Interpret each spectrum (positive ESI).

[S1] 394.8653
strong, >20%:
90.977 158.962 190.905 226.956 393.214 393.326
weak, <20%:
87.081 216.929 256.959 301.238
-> Reads as inorganic or metal-containing ion. Confidence 0.80. RT = 548 s

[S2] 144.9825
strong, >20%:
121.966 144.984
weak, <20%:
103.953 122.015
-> Reads as inorganic or metal-containing ion. Confidence 0.80. RT = 591 s

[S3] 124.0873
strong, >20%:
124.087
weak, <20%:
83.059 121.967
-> Composition C6H10N3+; not identified further. This scan alone may not settle the call. Confidence 0.98. RT = 589 s.
Peak formulas, by exact mass: m/z 83.059 C4H7N2+ (loss of C2H3N); m/z 124.087 precursor

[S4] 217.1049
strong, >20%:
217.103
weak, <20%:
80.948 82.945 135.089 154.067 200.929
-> Reads as inorganic or metal-containing ion. This scan alone may not settle the call. Confidence 0.78. RT = 540 s

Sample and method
Organism: Homo sapiens
Acquired on: maXis
Preparation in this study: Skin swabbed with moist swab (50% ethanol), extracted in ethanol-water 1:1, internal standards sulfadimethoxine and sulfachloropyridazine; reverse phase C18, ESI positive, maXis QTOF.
This injection: material: facial skin swab; clinical group: healthy; extract: ethanol-water 1:1; method: C18 reverse phase, ESI positive, maXis
Project: Shiseido skin samples
Keywords: skin, beauty products
Accession: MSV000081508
